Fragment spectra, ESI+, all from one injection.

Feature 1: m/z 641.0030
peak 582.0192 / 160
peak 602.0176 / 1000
Likely inorganic or metal-containing ion. This scan alone may not settle the call. (p = 0.78). It comes off at 0.1 min.

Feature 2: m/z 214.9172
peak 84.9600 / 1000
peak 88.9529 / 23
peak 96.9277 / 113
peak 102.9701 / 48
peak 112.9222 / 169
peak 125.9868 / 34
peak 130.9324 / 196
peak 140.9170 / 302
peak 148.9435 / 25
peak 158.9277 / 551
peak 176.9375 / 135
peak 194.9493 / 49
Likely inorganic or metal-containing ion. (p = 0.80). It comes off at 0.2 min.

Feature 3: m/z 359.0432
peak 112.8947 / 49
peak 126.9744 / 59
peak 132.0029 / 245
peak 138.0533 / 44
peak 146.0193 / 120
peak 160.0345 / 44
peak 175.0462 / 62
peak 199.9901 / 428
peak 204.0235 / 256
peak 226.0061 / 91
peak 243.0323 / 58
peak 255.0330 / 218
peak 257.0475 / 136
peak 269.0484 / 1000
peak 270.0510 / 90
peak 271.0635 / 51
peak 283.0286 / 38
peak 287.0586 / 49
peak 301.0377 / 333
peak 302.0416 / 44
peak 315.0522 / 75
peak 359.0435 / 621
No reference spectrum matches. Formula candidates: C9H12N4NaO10+, score 0.18. It comes off at 0.2 min.

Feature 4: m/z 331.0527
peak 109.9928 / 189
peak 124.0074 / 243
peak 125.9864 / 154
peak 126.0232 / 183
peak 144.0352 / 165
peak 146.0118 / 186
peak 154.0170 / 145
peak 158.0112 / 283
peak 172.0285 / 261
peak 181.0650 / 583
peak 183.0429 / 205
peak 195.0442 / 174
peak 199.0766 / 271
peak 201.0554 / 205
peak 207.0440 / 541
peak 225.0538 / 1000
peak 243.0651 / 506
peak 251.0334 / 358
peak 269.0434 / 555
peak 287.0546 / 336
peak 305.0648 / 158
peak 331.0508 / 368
Reads as calcium adduct ion (CaC12H19O6S+). (p = 0.72). It comes off at 0.3 min.

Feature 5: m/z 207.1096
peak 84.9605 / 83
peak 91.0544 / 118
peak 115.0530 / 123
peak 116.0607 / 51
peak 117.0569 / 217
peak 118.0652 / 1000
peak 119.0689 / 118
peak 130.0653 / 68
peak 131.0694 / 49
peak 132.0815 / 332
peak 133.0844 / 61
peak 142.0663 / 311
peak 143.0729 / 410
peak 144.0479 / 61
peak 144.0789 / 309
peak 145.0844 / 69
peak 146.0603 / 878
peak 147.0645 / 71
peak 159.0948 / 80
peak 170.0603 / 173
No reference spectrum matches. No confident formula. It comes off at 1.2 min.

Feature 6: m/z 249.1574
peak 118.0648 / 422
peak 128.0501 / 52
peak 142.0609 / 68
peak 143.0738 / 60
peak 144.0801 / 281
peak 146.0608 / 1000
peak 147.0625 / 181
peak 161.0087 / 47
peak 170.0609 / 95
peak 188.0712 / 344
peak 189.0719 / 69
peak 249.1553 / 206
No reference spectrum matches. No confident formula. Low-mass fragments fit 144.0801 C10H10N+. It comes off at 2.0 min.

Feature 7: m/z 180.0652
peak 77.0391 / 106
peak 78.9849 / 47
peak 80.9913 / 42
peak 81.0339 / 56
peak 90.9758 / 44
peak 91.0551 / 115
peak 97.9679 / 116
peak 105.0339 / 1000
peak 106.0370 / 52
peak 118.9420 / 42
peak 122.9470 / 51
The ion is C9H10NO3+. Likely class: Benzene and substituted derivatives. This scan alone may not settle the call. (p = 0.98). It comes off at 2.0 min.
Fragment ions: 105.0339 = C7H5O+ | 81.0339 = C5H5O+ | 77.0391 = C6H5+

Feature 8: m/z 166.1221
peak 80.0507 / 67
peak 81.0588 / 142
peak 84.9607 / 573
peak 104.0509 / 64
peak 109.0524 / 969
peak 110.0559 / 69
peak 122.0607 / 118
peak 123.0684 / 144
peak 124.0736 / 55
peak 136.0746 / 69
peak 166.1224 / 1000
Tentative composition C10H16NO+. This spectrum alone may not be enough to confirm it. (p = 0.62). It comes off at 3.6 min.
Fragment ions: 166.1224 = C10H16NO+ (precursor) | 136.0746 = C8H10NO+ | 123.0684 = C7H9NO+• | 122.0607 = C7H8NO+ | 109.0524 = C6H7NO+•

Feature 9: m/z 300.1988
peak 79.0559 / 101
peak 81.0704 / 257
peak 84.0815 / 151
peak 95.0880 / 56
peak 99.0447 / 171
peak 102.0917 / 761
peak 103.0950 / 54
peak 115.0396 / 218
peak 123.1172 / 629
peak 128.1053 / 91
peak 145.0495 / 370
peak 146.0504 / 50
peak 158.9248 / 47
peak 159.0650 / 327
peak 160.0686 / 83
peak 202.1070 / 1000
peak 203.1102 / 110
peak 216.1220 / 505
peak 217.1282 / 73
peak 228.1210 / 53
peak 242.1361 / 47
Reads as magnesium adduct ion (MgC12H31NO4Na+). (p = 0.56). It comes off at 3.6 min.

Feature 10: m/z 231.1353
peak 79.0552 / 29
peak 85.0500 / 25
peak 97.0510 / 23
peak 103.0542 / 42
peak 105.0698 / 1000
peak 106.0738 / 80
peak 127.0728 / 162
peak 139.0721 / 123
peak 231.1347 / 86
Ion C11H15N6+, likely [M+H]+ of C11H14N6; structure open. Likely class: Benzene and substituted derivatives. (p = 0.79). It comes off at 3.7 min.
Possible structures for C11H14N6 [M+H]+ (probability): 2-N-[(2-methylphenyl)methyl]-1,3,5-triazine-2,4,6-triamine, Cc1ccccc1CNc1nc(N)nc(N)n1 (50%) | 2-N-[(4-methylphenyl)methyl]-1,3,5-triazine-2,4,6-triamine, Cc1ccc(CNc2nc(N)nc(N)n2)cc1 (4%) | none of these (46%)

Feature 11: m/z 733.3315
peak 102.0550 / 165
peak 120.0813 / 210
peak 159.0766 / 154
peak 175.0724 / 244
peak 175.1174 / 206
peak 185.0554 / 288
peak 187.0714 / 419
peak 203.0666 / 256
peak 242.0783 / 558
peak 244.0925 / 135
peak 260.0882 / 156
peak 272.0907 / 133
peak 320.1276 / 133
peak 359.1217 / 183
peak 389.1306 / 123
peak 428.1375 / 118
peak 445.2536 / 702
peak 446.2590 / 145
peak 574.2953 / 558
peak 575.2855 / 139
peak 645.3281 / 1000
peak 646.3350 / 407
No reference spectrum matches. No confident formula. Low-mass fragments fit 159.0766 C6H11N2O3+, 120.0813 C8H10N+, 102.0550 C4H8NO2+. Commonly read as 120.0813 (phenylalanine immonium), though other structures fit. It comes off at 3.8 min.

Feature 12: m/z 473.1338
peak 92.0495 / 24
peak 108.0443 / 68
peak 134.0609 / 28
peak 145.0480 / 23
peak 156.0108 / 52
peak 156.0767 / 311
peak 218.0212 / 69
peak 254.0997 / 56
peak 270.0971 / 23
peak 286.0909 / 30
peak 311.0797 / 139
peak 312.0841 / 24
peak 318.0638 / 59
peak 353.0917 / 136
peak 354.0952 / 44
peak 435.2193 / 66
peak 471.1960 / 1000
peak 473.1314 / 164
Ion C18H25N4O9S+, likely [M+H]+ of C18H24N4O9S; structure open. It comes off at 3.8 min.

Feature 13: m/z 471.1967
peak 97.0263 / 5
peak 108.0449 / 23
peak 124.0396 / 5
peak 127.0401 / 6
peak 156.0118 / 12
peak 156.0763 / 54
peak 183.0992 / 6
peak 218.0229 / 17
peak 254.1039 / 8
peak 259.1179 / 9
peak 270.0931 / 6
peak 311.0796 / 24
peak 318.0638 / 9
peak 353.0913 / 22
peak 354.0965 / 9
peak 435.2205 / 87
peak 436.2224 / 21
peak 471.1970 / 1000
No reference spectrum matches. No confident formula. Mass differences fit HCl to 435.2205. Low-mass fragments fit 156.0763 C6H10N3O2+, 124.0396 C6H6NO2+, 108.0449 C6H6NO+. It comes off at 3.9 min.

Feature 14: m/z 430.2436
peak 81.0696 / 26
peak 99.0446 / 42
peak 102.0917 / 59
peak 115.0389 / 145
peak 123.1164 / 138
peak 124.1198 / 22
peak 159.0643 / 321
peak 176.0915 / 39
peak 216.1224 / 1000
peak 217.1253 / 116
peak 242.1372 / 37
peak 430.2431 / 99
Likely COC(=O)CCC(=O)OCCN1C(C)(C)CC(OC(=O)CCC(=O)OC)CC1(C)C (C21H35NO8, [M+H]+). Likely class: Carboxylic acids and derivatives. (p = 0.78). It comes off at 4.0 min.
Possible structures for C21H35NO8 [M+H]+ (probability): COC(=O)CCC(=O)OCCN1C(C)(C)CC(OC(=O)CCC(=O)OC)CC1(C)C (78%) | none of these (22%)
Fragment ions: 430.2431 = C21H36NO8+ (precursor) | 216.1224 = C10H18NO4+ | 159.0643 = C7H11O4+ from *CCOC(=O)CCC(=O)OC | 123.1164 = C9H15+ | 115.0389 = C5H7O3+ from *C(=O)CCC(=O)OC | 102.0917 = C5H12NO+ | 99.0446 = C5H7O2+

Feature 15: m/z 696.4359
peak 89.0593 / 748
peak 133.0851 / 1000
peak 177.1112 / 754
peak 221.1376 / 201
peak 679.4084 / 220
Likely HO-PEG15-OH, OCCOCCOCCOCCOCCOCCOCCOCCOCCOCCOCCOCCOCCOCCOCCO (C30H62O16, [M+NH4]+). Likely class: Organooxygen compounds. (p = 0.89). It comes off at 4.1 min.
Possible structures for C30H62O16 [M+NH4]+ (probability): HO-PEG15-OH, OCCOCCOCCOCCOCCOCCOCCOCCOCCOCCOCCOCCOCCOCCOCCO (89%) | none of these (11%)
Fragment ions: 679.4084 = C30H63O16+ | 221.1376 = C10H21O5+ from *CCOCCOCCOCCOCCO | 177.1112 = C8H17O4+ from *CCOCCOCCOCCO | 133.0851 = C6H13O3+ from *CCOCCOCCO | 89.0593 = C4H9O2+ from *CCOCCO

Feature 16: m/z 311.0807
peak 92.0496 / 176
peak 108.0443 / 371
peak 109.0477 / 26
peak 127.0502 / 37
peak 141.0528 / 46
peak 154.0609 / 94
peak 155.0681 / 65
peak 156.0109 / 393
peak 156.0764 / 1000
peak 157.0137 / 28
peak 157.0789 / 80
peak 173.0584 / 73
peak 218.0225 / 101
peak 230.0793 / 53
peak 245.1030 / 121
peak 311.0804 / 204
Likely Sulfadimethoxine, COc1cc(NS(=O)(=O)c2ccc(N)cc2)nc(OC)n1 (C12H14N4O4S, [M+H]+). Likely class: Benzene and substituted derivatives. (p = 0.79). It comes off at 4.5 min.
Possible structures for C12H14N4O4S [M+H]+ (probability): Sulfadimethoxine, COc1cc(NS(=O)(=O)c2ccc(N)cc2)nc(OC)n1 (79%) | sulphamoprine, COc1cc(OC)nc(NS(=O)(=O)c2ccc(N)cc2)n1 (9%) | Sulfadoxine, COc1ncnc(NS(=O)(=O)c2ccc(N)cc2)c1OC (5%) | none of these (7%)
Fragment ions: 311.0804 = C12H15N4O4S+ (precursor) | 245.1030 = C12H13N4O2+ | 218.0225 = C6H8N3O4S+ from *S(=O)(=O)Nc1cc(OC)nc(OC)n1 | 156.0764 = C6H10N3O2+ from *Nc1cc(OC)nc(OC)n1 | 156.0109 = C6H6NO2S+ from *S(=O)(=O)c1ccc(N)cc1 | 154.0609 = C6H8N3O2+ from *Nc1cc(OC)nc(OC)n1 | 108.0443 = C6H6NO+ | 92.0496 = C6H6N+ from *c1ccc(N)cc1

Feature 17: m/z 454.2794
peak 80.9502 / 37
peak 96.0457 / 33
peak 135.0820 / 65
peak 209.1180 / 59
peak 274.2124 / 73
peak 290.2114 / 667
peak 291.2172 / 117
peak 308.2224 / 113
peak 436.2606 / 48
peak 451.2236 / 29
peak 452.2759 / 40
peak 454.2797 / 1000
Ion C24H40NO7+, likely [M+H]+ of C24H39NO7; structure open. (p = 0.82). It comes off at 4.6 min.
Fragment ions: 308.2224 = C18H30NO3+ | 290.2114 = C18H28NO2+ | 209.1180 = C12H17O3+

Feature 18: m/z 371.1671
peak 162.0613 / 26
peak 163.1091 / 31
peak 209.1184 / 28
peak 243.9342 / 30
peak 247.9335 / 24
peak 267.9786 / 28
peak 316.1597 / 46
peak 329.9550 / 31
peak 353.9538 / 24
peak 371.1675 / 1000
Tentative composition C16H28NaO8+. This scan alone may not settle the call. It comes off at 4.6 min.

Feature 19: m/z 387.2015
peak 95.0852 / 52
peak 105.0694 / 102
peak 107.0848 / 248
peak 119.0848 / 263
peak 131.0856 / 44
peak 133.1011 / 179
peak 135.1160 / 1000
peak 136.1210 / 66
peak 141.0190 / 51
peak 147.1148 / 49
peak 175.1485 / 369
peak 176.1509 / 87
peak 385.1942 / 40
Ion C19H31O8+, likely [M+H]+ of C19H30O8; structure open. (p = 0.77). It comes off at 4.7 min.
Fragment ions: 175.1485 = C13H19+ | 141.0190 = C6H5O4+ | 135.1160 = C10H15+ | 133.1011 = C10H13+ | 131.0856 = C10H11+ | 119.0848 = C9H11+ | 107.0848 = C8H11+ | 105.0694 = C8H9+ | 95.0852 = C7H11+

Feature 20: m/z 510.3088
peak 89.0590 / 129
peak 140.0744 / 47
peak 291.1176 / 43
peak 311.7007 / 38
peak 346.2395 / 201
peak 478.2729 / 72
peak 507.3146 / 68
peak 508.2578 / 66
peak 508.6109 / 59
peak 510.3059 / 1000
Tentative composition C27H44NO8+. This scan alone may not settle the call. It comes off at 4.8 min.

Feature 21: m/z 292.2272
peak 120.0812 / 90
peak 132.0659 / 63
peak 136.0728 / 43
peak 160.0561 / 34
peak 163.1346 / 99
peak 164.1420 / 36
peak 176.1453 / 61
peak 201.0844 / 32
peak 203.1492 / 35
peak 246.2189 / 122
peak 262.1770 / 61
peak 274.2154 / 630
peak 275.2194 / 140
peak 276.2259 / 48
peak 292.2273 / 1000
Ion C18H30NO2+, likely [M+H]+ of C18H29NO2; structure open. This scan alone may not settle the call. (p = 0.91). It comes off at 4.8 min.
Fragment ions: 292.2273 = C18H30NO2+ (precursor) | 274.2154 = C18H28NO+ | 163.1346 = C11H17N+• | 120.0812 = C8H10N+

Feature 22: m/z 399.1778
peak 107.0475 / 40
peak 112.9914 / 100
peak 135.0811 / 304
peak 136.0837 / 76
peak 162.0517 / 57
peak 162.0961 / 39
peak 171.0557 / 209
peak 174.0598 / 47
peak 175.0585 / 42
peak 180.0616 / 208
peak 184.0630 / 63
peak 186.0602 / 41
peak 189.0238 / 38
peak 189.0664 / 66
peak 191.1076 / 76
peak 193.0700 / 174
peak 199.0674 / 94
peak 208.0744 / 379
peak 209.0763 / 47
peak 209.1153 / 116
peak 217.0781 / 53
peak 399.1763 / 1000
The ion is C21H28NaO6+. It comes off at 4.9 min.

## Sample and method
Source: Homo sapiens
Acquired on: maXis
Preparation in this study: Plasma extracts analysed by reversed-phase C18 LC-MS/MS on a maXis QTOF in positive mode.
Material: blood plasma
Method: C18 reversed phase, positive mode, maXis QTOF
Project: ONR - Human-Plasma - QTOF
